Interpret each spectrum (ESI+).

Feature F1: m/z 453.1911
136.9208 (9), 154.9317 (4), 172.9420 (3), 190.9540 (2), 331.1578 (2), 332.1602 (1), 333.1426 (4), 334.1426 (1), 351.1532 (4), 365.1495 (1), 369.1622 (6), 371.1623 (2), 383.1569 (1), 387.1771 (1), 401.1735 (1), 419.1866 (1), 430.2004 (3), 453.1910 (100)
Likely formula C24H30O7 ([M+Na]+, ion C24H30NaO7+). Elutes at 395 s.

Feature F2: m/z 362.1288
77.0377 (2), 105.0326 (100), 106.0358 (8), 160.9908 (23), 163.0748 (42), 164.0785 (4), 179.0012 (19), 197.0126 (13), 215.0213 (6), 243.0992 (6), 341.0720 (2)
Not annotated. Elutes at 398 s.

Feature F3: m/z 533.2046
105.0326 (76, C7H5O+), 106.0360 (7), 149.0591 (17), 160.9910 (10), 163.0748 (100), 164.0778 (10), 179.0012 (8), 197.0120 (7), 301.1101 (20), 362.1283 (42), 381.1031 (27), 382.1069 (6), 399.1141 (33), 400.1189 (6), 503.1406 (73), 504.1443 (23), 505.1477 (5), 521.1514 (10)
Best ion formula, uncertain: C26H26FN8O4+. The call may need more than this one scan. (p = 0.53). Elutes at 401 s.
Possible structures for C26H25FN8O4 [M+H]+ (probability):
  0.36 C#CCN(Cc1cc2c(=O)[nH]c(C)nc2cc1C)c1ccc(C(=O)NC(CCc2nn[nH]n2)C(=O)O)c(F)c1
  0.64 not listed

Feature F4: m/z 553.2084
89.0587 (1), 105.0330 (4), 121.0635 (3), 133.0864 (2, C6H13O3+), 149.0608 (3, C9H9O2+), 163.0750 (5), 233.0795 (3), 293.2123 (1), 333.0957 (32), 334.0981 (5), 361.1311 (1), 407.2126 (1), 431.1700 (16), 432.1730 (4), 550.3239 (1), 551.3285 (6), 551.6580 (3), 553.2073 (100, precursor)
Best ion formula, uncertain: C28H34NaO10+. A better scan would help confirm this. (p = 0.72). Elutes at 402 s.
Possible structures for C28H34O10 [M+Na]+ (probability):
  0.34 bis[2-(2-benzoyloxyethoxy)ethyl] hexanedioate, O=C(CCCCC(=O)OCCOCCOC(=O)c1ccccc1)OCCOCCOC(=O)c1ccccc1
  0.66 not listed

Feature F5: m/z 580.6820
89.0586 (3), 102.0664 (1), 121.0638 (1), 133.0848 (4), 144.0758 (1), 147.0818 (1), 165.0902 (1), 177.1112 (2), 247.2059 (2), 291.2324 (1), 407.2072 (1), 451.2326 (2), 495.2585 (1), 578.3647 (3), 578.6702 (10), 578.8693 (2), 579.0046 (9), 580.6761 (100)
By mass alone: 89.0586 C4H9O2+. Possible markers: 89.0586 (polyethylene glycol unit). Elutes at 405 s.

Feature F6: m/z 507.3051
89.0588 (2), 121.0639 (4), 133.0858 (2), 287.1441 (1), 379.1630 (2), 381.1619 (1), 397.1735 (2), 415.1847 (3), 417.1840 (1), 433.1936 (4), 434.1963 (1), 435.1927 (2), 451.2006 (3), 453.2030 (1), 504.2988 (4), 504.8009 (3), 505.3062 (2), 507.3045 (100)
By mass alone: 89.0588 C4H9O2+. Possible markers: 89.0588 (polyethylene glycol unit). Elutes at 415 s.

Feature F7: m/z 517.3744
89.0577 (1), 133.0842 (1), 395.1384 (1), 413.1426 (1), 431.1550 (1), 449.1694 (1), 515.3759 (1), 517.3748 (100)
Best ion formula, uncertain: C26H54NaO8+. A better scan would help confirm this. Elutes at 420 s.

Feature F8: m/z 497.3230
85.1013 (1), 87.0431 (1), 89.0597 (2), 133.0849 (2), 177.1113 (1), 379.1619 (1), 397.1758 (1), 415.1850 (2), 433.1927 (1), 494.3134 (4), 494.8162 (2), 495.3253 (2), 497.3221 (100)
By mass alone: 89.0597 C4H9O2+, 87.0431 C4H7O2+, 85.1013 C6H13+. Possible markers: 89.0597 (polyethylene glycol unit). Elutes at 422 s.

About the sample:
Source: Homo sapiens
Instrument: maXis
Method: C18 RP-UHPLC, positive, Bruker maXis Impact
Treatment: after probiotic supplement
Material: rectal swab
Clinical group: pregnant
Data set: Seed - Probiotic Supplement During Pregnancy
